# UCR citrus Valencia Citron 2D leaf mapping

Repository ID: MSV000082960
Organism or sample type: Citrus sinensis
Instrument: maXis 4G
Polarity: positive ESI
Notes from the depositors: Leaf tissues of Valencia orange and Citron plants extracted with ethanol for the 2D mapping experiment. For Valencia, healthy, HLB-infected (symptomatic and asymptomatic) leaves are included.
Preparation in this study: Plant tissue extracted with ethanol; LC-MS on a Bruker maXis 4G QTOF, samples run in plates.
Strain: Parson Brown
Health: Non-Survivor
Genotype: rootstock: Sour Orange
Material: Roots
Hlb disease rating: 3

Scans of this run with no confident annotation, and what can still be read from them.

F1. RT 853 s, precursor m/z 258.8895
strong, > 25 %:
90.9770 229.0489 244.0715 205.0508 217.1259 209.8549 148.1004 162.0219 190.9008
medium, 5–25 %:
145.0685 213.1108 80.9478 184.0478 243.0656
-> Likely salt cluster ion: CH5O4Cl2Na3K+. A better scan would help confirm this. Estimated probability 0.94.

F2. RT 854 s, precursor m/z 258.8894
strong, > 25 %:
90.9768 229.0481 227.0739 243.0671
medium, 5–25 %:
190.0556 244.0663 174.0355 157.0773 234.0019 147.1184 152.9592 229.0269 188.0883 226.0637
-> Likely salt cluster ion: CH5O4Cl2Na3K+. A better scan would help confirm this. Estimated probability 0.94.

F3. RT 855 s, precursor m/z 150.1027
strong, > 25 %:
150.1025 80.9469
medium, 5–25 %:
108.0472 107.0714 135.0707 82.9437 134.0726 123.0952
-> Ion formula probably C8H12N3+. A better scan would help confirm this.

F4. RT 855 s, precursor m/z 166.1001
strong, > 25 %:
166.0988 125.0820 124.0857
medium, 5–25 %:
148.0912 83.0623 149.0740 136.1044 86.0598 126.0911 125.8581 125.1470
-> Neutral losses: NH3 to 149.0740. Formula: undetermined. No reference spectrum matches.

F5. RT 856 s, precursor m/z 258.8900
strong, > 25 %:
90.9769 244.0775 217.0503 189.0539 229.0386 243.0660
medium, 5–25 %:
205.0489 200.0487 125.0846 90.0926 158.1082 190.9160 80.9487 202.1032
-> Likely salt cluster ion: CH5O4Cl2Na3K+. A better scan would help confirm this. Estimated probability 0.94.

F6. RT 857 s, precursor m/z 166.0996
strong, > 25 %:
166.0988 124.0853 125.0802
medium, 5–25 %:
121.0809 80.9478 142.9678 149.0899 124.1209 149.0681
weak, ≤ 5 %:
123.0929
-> Neutral losses: HNCO to 123.0929. By mass alone: 123.0929 C7H11N2+. Formula: undetermined. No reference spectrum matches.

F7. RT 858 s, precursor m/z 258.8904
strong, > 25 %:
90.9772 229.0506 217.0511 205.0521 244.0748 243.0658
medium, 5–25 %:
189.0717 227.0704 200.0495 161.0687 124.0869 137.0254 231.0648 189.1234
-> Likely salt cluster ion: CH5O4Cl2Na3K+. A better scan would help confirm this. Estimated probability 0.94.

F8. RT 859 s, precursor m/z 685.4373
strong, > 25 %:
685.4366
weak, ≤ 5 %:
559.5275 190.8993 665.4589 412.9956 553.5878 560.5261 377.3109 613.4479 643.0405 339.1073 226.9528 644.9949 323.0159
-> Ion formula C42H63NaO4P+; adduct and structure open. Another ion of the same compound would help confirm this.

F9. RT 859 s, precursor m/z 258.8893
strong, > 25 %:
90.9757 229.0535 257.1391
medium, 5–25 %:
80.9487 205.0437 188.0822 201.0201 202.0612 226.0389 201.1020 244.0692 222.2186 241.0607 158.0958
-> Likely salt cluster ion: CH5O4Cl2Na3K+. A better scan would help confirm this. Estimated probability 0.94.

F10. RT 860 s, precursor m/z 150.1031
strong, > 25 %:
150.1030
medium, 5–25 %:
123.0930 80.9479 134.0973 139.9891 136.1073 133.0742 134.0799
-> Ion formula probably C8H12N3+. A better scan would help confirm this.

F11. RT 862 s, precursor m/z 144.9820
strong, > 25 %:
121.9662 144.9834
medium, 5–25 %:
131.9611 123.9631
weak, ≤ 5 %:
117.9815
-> Likely inorganic or metal-containing ion. Estimated probability 0.80.

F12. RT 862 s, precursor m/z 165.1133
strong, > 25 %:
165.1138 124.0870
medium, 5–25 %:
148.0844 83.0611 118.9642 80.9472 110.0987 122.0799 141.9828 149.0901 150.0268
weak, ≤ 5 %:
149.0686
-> Ion formula C8H13N4+; adduct and structure open. A better scan would help confirm this. Estimated probability 0.92.
Fragment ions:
- m/z 83.0611 C4H7N2+ loss of C4H6N2
- m/z 124.0870 C6H10N3+ loss of C2H3N
- m/z 165.1138 C8H13N4+ (precursor)

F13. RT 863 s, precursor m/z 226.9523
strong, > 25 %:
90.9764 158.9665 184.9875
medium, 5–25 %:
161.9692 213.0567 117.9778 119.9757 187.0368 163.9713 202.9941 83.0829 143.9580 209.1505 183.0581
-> Likely inorganic or metal-containing ion. Estimated probability 0.80.

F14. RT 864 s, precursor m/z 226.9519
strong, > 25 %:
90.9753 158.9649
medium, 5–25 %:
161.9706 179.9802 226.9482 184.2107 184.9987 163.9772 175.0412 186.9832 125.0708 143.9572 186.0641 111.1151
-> Likely inorganic or metal-containing ion. Estimated probability 0.80.

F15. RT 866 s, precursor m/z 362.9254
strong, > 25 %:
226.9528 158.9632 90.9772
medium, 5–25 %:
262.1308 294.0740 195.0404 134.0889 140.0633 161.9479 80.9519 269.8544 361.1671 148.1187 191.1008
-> Likely inorganic or metal-containing ion. Estimated probability 0.80.

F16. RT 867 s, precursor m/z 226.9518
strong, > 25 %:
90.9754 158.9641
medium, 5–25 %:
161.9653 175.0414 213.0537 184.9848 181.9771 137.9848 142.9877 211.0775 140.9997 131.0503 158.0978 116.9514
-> Likely inorganic or metal-containing ion. Estimated probability 0.80.

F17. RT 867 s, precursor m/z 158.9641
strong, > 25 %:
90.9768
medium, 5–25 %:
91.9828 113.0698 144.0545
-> Likely salt cluster ion: C2H2O4Na3+. A better scan would help confirm this. Estimated probability 0.95.

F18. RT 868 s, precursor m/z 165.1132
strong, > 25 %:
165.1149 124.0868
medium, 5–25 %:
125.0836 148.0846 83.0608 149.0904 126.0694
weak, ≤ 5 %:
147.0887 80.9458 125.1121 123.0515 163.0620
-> Ion formula C8H13N4+; adduct and structure open. A better scan would help confirm this.

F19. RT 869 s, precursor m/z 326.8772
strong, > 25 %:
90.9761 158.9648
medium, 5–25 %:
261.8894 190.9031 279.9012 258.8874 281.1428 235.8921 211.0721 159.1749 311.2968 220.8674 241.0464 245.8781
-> Likely inorganic or metal-containing ion. A better scan would help confirm this. Estimated probability 0.78.

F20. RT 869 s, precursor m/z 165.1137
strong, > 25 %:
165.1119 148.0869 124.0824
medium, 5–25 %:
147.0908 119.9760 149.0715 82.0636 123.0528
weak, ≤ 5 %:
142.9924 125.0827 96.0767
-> Ion formula C8H13N4+; adduct and structure open. A better scan would help confirm this.

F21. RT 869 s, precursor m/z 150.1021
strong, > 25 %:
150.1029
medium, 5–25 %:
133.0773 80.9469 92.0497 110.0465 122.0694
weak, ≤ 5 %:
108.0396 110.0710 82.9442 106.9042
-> Likely formula C8H11N3 ([M+H]+, ion C8H12N3+).

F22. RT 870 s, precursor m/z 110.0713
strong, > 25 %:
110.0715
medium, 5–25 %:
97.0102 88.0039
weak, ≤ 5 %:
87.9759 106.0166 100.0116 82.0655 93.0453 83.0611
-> Likely formula C5H7N3 ([M+H]+, ion C5H8N3+).

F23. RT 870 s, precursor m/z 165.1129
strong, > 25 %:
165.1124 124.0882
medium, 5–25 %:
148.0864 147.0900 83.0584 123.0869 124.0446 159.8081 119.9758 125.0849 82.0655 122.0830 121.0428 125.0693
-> Ion formula C8H13N4+; adduct and structure open. A better scan would help confirm this.

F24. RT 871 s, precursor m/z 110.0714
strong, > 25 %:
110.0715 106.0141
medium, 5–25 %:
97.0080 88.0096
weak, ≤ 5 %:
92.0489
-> Likely formula C5H7N3 ([M+H]+, ion C5H8N3+).

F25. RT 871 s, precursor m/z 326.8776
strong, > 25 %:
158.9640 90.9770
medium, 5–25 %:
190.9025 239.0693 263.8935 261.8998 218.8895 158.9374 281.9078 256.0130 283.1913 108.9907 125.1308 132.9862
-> Likely inorganic or metal-containing ion. A better scan would help confirm this. Estimated probability 0.78.

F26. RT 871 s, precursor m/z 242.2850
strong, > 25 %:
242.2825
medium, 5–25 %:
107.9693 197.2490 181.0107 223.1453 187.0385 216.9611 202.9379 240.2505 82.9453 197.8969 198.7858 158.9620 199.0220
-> Ion formula probably C16H36N+. A better scan would help confirm this.

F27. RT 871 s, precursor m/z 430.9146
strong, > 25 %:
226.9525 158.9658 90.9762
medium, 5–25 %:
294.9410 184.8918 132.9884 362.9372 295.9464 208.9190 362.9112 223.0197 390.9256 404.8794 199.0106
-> Likely inorganic or metal-containing ion. A better scan would help confirm this. Estimated probability 0.76.

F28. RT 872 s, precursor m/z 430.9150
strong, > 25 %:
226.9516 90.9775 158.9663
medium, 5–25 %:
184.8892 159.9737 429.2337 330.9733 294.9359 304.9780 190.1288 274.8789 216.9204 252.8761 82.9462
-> Likely inorganic or metal-containing ion. Estimated probability 0.80.

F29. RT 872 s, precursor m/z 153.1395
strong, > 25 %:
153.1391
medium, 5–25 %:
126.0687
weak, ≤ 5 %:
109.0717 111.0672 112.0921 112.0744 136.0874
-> Ion formula probably C9H17N2+. A better scan would help confirm this.
